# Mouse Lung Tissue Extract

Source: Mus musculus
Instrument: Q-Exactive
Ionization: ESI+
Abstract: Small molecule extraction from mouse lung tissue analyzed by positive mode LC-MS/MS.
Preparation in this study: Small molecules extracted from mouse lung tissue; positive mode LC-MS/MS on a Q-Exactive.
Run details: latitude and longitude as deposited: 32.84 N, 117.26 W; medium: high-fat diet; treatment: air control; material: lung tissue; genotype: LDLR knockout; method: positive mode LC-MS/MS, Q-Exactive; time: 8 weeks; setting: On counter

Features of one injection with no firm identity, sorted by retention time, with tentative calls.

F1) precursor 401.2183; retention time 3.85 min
Major, over 25% | 401.2174 [precursor]	227.1284 [C12H19O4+]	213.1157	189.1126 [C9H17O4+]	175.0991	125.0963 [C8H13O+]	111.0807 [C7H11O+]	97.1013 [C7H13+]	83.0857 [C6H11+]	55.0548 [C4H7+]
Minor, up to 25% | 383.2119	190.1175	176.1021	171.1035	157.0882	139.0770	135.0815 [C9H11O+]	129.0927	126.1011	107.0865 [C8H11+]	98.1051	93.0707 [C7H9+]	85.0291 [C4H5O2+]	84.0895	79.0548 [C6H7+]	69.0707 [C5H9+]	69.0342	55.0526
Assignment: Best ion formula, uncertain: C20H33O8+.

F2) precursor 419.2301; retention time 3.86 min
Major, over 25% | 401.2161 [C20H33O8+]	245.1381 [C12H21O5+]	231.1233 [C11H19O5+]	227.1278 [C12H19O4+]	213.1122 [C11H17O4+]	189.1124 [C9H17O4+]	175.0966 [C8H15O4+]	125.0963 [C8H13O+]	111.0807 [C7H11O+]	97.1012 [C7H13+]	83.0858 [C6H11+]
Minor, up to 25% | 402.2271 [C20H34O8+•]	383.2112	277.2532	253.9208	232.1300	228.1329	214.1181	171.1037	157.0875	135.0817 [C9H11O+]	109.1028	107.0866 [C8H11+]	98.1054	95.0860 [C7H11+]	69.0707 [C5H9+]	67.0550 [C5H7+]	55.0551 [C4H7+]
Assignment: Best ion formula, uncertain: C20H35O9+.

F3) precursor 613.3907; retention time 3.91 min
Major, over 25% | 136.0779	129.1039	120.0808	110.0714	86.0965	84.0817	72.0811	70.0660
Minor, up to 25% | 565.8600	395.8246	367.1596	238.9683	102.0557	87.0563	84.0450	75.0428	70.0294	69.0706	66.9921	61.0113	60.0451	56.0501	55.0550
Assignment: Low-mass fragments fit 120.0808 C8H10N+, 102.0557 C4H8NO2+, 86.0965 C5H12N+, 84.0817 C5H10N+, 84.0450 C4H6NO+, 72.0811 C4H10N+, 70.0660 C4H8N+, 69.0706 C5H9+, 60.0451 C2H6NO+, 56.0501 C3H6N+, 55.0550 C4H7+. Possible markers: 120.0808 (phenylalanine immonium), 86.0965 (leucine or isoleucine immonium), 84.0817 (lysine or pipecolate immonium).

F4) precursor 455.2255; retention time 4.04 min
Major, over 25% | 455.2260 [precursor]	211.0943 [C9H16NaO4+]
Minor, up to 25% | 307.2044	268.1257	267.1200 [C12H20NaO5+]	245.1380	212.0990	189.1125 [C9H17O4+]	171.1034	125.0963 [C8H13O+]	97.1022 [C7H13+]	67.0549
Assignment: Best ion formula, uncertain: C21H36NaO9+.

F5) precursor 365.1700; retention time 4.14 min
Major, over 25% | 365.1700 [precursor]	265.0809 [C8H19NaO6P+]	146.9820 [C2H5NaO4P+]
Minor, up to 25% | 321.1469	266.0866	248.0754	247.0707 [C8H17NaO5P+]	203.0460 [C6H13NaO4P+]	180.9654	164.9945	157.1250	115.0763 [C6H11O2+]	93.0704 [C7H9+]	83.0494	59.0499 [C3H7O+]	57.0343 [C3H5O+]
Assignment: [M+Na]+ of C14H31O7P, probably bis(2-butoxyethyl) 2-hydroxyethyl phosphate, CCCCOCCOP(=O)(OCCO)OCCOCCCC.
Candidates for C14H31O7P [M+Na]+, with the chance of each: bis(2-butoxyethyl) 2-hydroxyethyl phosphate, CCCCOCCOP(=O)(OCCO)OCCOCCCC, p=0.73 | not listed, p=0.27

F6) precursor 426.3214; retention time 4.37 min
Major, over 25% | 373.2739 [C24H37O3+]	356.2662	355.2631 [C24H35O2+]
Minor, up to 25% | 374.2771	355.2227	337.2575	319.2454	245.1571	227.1461	213.1640 [C16H21+]	159.1190	147.1189	145.1030	119.0870	107.0868 [C8H11+]
Assignment: Best ion formula, uncertain: C24H44NO5+. This spectrum alone may not be enough to confirm it.

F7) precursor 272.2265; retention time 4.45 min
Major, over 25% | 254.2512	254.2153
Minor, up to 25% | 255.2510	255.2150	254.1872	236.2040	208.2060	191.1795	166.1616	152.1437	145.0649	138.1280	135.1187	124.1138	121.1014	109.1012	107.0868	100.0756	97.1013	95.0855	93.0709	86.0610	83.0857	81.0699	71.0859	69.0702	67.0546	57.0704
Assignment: Mass differences fit H2O to 254.2153. Low-mass fragments fit 71.0859 C5H11+, 69.0702 C5H9+, 67.0546 C5H7+, 57.0704 C4H9+.

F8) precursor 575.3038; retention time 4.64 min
Major, over 25% | 387.2018 [C19H31O8+]	227.1277 [C12H19O4+]	189.1123 [C9H17O4+]	125.0964 [C8H13O+]	97.1012 [C7H13+]
Minor, up to 25% | 539.2939	415.2333 [C21H35O8+]	401.2240	397.2304	388.2097	383.2147	369.1969	245.1403 [C12H21O5+]	228.1321	213.1122 [C11H17O4+]	199.0996	175.0993	171.1042	153.0933	143.0704 [C7H11O3+]	139.0767	125.0606 [C7H9O2+]	111.0820	107.0868 [C8H11+]	83.0864 [C6H11+]	79.0549	69.0708 [C5H9+]	55.0549 [C4H7+]
Assignment: Best ion formula, uncertain: C28H47O12+.

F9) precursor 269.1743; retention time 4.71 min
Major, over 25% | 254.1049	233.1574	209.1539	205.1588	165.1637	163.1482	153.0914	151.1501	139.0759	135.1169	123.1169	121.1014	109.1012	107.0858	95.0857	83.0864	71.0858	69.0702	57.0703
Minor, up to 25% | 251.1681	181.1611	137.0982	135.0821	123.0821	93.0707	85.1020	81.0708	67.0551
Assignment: Mass differences fit C2H4O2 to 209.1539, CH2O2 + H2O to 205.1588, C6H10O4 to 123.1169. Tentative formulas, best first: C15H25O4+ 0.56. Assuming C15H25O4+: fragments: 209.1539 C13H21O2+, 205.1588 C14H21O+, 165.1637 C12H21+, 163.1482 C12H19+, 153.0914 C9H13O2+, 139.0759 C8H11O2+, 135.1169 C10H15+, 123.1169 C9H15+, 121.1014 C9H13+, 109.1012 C8H13+, 107.0858 C8H11+, 95.0857 C7H11+, 93.0707 C7H9+, 85.1020 C6H13+, 83.0864 C6H11+, 81.0708 C6H9+, 71.0858 C5H11+, 69.0702 C5H9+, 67.0551 C5H7+, 57.0703 C4H9+.

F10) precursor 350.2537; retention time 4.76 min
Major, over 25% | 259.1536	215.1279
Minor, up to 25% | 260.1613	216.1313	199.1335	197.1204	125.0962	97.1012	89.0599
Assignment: Ion formula C17H36NO6+; adduct and structure open. Much of the strong signal is not assigned to this ion.

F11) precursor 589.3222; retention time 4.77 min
Major, over 25% | 401.2170 [C20H33O8+]	383.2065 [C20H31O7+]	227.1278 [C12H19O4+]	213.1124 [C11H17O4+]	189.1125 [C9H17O4+]	175.0967 [C8H15O4+]	125.0963 [C8H13O+]	97.1012 [C7H13+]	83.0857 [C6H11+]
Minor, up to 25% | 553.3056	415.2331 [C21H35O8+]	402.2203	397.2218 [C21H33O7+]	384.2103	365.1966 [C20H29O6+]	245.1379 [C12H21O5+]	228.1313	214.1161	171.1015 [C9H15O3+]	157.0862 [C8H13O3+]	153.0912 [C9H13O2+]	139.0757 [C8H11O2+]	135.0824	111.0805 [C7H11O+]	107.0856 [C8H11+]	69.0702 [C5H9+]	67.0546 [C5H7+]	55.0547 [C4H7+]
Assignment: Best ion formula, uncertain: C29H49O12+.

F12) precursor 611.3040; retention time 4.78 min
Major, over 25% | 611.3079 [precursor]	423.1993	211.0944 [C9H16NaO4+]
Minor, up to 25% | 456.1926	438.2226	437.2149	424.2060 [C20H33NaO8+•]	389.9310	386.1848	311.1401	299.1040	283.1457	257.0930	228.1322	227.1281 [C12H19O4+]	213.1125 [C11H17O4+]	212.0986	197.0790 [C8H14NaO4+]	189.1125 [C9H17O4+]	175.0978 [C8H15O4+]	171.1017 [C9H15O3+]	157.0866 [C8H13O3+]	125.0964 [C8H13O+]	111.0809 [C7H11O+]	107.0859 [C8H11+]	97.1011 [C7H13+]	83.0857 [C6H11+]	55.0547 [C4H7+]
Assignment: Best ion formula, uncertain: C29H48NaO12+.

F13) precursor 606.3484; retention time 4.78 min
Major, over 25% | 401.2167 [C20H33O8+]	383.2063 [C20H31O7+]	227.1278 [C12H19O4+]	213.1124 [C11H17O4+]	189.1124 [C9H17O4+]	125.0963 [C8H13O+]	97.1012 [C7H13+]	83.0857 [C6H11+]
Minor, up to 25% | 571.3107 [C29H47O11+]	553.3044 [C29H45O10+]	415.2325 [C21H35O8+]	402.2205	397.2222 [C21H33O7+]	384.2097	365.1967	245.1379 [C12H21O5+]	228.1312	214.1159	190.1184	175.0967 [C8H15O4+]	171.1013 [C9H15O3+]	157.0860 [C8H13O3+]	153.0911 [C9H13O2+]	139.0757 [C8H11O2+]	135.0820	111.0807 [C7H11O+]	107.0856 [C8H11+]	55.0547 [C4H7+]
Assignment: Best ion formula, uncertain: C29H52NO12+.

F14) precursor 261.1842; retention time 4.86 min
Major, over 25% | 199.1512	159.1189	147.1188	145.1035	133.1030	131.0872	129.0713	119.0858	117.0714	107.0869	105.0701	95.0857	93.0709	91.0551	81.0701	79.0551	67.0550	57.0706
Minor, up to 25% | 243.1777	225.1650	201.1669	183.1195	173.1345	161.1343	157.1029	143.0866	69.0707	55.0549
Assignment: Tentative formulas, best first: C17H25O2+ 0.53. Assuming C17H25O2+: fragment formulas: 225.1650 C17H21+, 143.0866 C11H11+, 119.0858 C9H11+, 105.0701 C8H9+, 95.0857 C7H11+, 93.0709 C7H9+, 91.0551 C7H7+, 81.0701 C6H9+, 79.0551 C6H7+, 69.0707 C5H9+, 67.0550 C5H7+, 57.0706 C4H9+, 55.0549 C4H7+.

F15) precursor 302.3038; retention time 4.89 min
Major, over 25% | 302.3045 [precursor]
Minor, up to 25% | 284.2993	256.0052	215.1826	189.1665	159.1190	147.1190	145.1031	133.1028	131.0869	123.1186	119.0869	109.1024 [C8H13+]	107.0864 [C8H11+]	106.0863 [C4H12NO2+]	105.0713	102.0924 [C5H12NO+]	95.0865 [C7H11+]	93.0706 [C7H9+]	91.0545	88.0758 [C4H10NO+]	85.1019 [C6H13+]	81.0706 [C6H9+]	71.0858 [C5H11+]	70.0658 [C4H8N+]	69.0707 [C5H9+]	67.0550 [C5H7+]	57.0704 [C4H9+]
Assignment: Best ion formula, uncertain: C18H40NO2+.

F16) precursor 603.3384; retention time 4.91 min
Major, over 25% | 415.2327 [C21H35O8+]	397.2222 [C21H33O7+]	227.1278 [C12H19O4+]	189.1123 [C9H17O4+]	125.0963 [C8H13O+]	97.1012 [C7H13+]
Minor, up to 25% | 585.3267	567.3154 [C30H47O10+]	416.2360	398.2257	379.2116 [C21H31O6+]	245.1381 [C12H21O5+]	228.1310	190.1158	171.1015 [C9H15O3+]	153.0911 [C9H13O2+]	143.1068 [C8H15O2+]	135.0806 [C9H11O+]	126.0997	107.0856 [C8H11+]	98.1046	93.0698	83.0856 [C6H11+]	81.0700 [C6H9+]	79.0544 [C6H7+]	69.0338	67.0545 [C5H7+]	55.0547 [C4H7+]
Assignment: Best ion formula, uncertain: C30H51O12+.

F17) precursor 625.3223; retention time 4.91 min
Major, over 25% | 625.3190 [precursor]	437.2146	227.1277 [C12H19O4+]	211.0942 [C9H16NaO4+]	125.0963 [C8H13O+]
Minor, up to 25% | 438.2172	249.1137 [C14H17O4+]	228.1348	212.0974	193.0867 [C11H13O3+]	190.1171	189.1123 [C9H17O4+]	171.1038	153.0930	135.0822	126.1009	107.0868 [C8H11+]	97.1011 [C7H13+]	83.0864 [C6H11+]	81.0704	55.0551 [C4H7+]
Assignment: Best ion formula, uncertain: C30H50NaO12+.

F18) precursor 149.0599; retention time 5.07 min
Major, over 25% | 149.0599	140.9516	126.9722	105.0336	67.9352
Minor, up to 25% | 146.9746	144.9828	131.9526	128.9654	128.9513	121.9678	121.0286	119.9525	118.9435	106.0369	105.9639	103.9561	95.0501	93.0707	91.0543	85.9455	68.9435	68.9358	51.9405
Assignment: Best ion formula, uncertain: C9H9O2+. May be an in-source fragment.

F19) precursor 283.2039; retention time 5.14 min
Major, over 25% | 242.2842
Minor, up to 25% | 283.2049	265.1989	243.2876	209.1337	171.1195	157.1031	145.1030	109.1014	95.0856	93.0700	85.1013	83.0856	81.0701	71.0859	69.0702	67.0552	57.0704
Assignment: Best ion formula, uncertain: C20H27O+. Much of the strong signal is not assigned to this ion.
